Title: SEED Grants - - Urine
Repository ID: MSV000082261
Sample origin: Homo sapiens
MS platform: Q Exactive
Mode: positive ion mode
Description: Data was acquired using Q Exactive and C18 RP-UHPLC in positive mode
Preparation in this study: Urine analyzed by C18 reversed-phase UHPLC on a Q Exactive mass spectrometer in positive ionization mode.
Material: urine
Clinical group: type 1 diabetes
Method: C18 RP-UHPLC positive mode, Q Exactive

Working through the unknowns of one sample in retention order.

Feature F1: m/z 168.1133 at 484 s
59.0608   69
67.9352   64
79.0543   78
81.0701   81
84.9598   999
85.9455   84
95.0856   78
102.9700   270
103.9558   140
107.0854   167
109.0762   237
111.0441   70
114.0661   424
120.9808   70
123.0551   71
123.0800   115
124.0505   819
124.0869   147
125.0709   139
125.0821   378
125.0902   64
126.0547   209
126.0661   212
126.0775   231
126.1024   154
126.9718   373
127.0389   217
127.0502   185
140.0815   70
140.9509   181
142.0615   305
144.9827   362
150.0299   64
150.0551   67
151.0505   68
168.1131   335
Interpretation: C8H14N3O+; most likely C8H13N3O as [M+H]+. No structure assigned.

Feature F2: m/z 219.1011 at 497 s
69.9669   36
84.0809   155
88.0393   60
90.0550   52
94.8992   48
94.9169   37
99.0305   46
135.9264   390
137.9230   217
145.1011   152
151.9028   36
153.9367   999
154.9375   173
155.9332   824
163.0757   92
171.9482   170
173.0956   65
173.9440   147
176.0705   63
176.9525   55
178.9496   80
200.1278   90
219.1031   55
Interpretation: Neutral losses: C2H2O3 to 145.1011. Small ions: 145.1011 C11H13+, 84.0809 C5H10N+. Possible markers: 84.0809 (lysine or pipecolate immonium).

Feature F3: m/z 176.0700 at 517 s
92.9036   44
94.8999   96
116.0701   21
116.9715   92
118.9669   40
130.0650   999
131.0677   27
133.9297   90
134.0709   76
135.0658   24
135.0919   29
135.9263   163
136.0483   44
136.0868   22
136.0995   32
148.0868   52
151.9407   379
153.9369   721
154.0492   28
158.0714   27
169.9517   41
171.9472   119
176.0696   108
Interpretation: [M+H]+ of C10H9NO2; best candidate, uncertain: Indole-3-acetic acid, O=C(O)Cc1c[nH]c2ccccc12.

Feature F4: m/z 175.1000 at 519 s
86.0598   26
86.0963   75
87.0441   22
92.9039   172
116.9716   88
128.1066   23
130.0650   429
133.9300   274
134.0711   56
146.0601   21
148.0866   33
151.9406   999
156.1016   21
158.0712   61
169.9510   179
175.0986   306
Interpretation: Small ions: 130.0650 C9H8N+, 86.0963 C5H12N+. Possible markers: 130.0650 (indole methylene).

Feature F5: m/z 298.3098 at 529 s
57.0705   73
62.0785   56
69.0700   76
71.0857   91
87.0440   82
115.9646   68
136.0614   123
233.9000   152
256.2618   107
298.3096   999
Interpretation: Ion formula probably C19H40NO+.

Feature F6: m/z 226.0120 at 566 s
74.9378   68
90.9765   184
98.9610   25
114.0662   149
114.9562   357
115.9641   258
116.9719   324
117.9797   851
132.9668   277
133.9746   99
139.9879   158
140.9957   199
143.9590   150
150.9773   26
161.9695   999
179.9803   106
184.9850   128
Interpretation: Likely inorganic or metal-containing ion. Estimated probability 0.80.

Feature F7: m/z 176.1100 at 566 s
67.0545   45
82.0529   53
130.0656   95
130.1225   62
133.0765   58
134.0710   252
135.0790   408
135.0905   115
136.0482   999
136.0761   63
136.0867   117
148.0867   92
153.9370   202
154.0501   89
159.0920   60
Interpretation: Small ions: 130.1225 C7H16NO+.

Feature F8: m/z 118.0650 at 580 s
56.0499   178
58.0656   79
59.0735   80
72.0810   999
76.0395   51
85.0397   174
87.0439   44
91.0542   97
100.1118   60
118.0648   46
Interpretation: Composition C8H8N+; not identified further. A better scan would help confirm this.

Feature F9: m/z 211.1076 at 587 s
70.0654   184 <C4H8N+>
86.0601   87 <C4H8NO+>
194.0923   197
211.1076   999 <C10H15N2O3+ precursor>
Interpretation: C10H15N2O3+; most likely C10H14N2O3 as [M+H]+. No structure assigned. Class: Carboxylic acids and derivatives. A better scan would help confirm this. Estimated probability 0.92.
Candidates for C10H14N2O3 [M+H]+, with the chance of each: Cyclic-Pro-hyp, O=C1C2CC(O)CN2C(=O)C2CCCN12: 39% | Pelopurin A, O=C1C2CCCN2C(=O)C2(O)CCCN12: 4% | not listed: 57%

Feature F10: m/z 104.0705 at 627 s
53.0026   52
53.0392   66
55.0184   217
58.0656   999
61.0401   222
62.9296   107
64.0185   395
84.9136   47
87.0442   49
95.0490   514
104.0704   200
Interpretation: C4H10NO2+; most likely C4H9NO2 as [M+H]+. No structure assigned.

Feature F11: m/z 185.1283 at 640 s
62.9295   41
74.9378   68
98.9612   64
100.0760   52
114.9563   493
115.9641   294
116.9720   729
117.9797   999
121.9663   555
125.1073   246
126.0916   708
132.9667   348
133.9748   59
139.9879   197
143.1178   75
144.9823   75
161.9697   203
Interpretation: Composition C9H17N2O2+; not identified further. Some main peaks are unassigned, so the spectrum may be mixed.

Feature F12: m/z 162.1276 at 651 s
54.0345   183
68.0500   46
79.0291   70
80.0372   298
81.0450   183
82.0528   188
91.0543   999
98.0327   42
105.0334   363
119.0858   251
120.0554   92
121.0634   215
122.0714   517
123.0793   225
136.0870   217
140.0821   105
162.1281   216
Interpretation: Composition C11H16N+; not identified further.

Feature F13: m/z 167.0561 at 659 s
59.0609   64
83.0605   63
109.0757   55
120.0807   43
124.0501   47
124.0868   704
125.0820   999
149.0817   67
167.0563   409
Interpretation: Ion formula probably C6H7N4O2+. A better scan would help confirm this. Some main peaks are unassigned, so the spectrum may be mixed.

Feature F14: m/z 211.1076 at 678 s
70.0655   251 <C4H8N+>
86.0601   134 <C4H8NO+>
98.0600   76 <C5H8NO+>
211.1071   999 <C10H15N2O3+ precursor>
Interpretation: C10H15N2O3+; most likely C10H14N2O3 as [M+H]+. No structure assigned. Class: Carboxylic acids and derivatives. Estimated probability 0.89.
Candidates for C10H14N2O3 [M+H]+, with the chance of each: Cyclic-Pro-hyp, O=C1C2CC(O)CN2C(=O)C2CCCN12: 37% | 2-[[2-(prop-2-enylamino)acetyl]amino]pent-4-ynoic acid, C#CCC(NC(=O)CNCC=C)C(=O)O: 3% | not listed: 60%

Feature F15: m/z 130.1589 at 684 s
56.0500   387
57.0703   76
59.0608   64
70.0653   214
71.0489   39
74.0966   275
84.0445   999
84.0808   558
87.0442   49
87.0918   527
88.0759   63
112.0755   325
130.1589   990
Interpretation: Composition C8H20N+; not identified further.

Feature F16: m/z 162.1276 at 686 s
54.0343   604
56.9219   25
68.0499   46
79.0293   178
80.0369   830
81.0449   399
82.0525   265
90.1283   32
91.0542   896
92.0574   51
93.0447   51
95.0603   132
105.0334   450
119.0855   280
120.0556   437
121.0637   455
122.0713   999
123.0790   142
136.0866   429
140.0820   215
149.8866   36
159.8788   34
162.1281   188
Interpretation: Composition C11H16N+; not identified further. Some main peaks are unassigned, so the spectrum may be mixed.
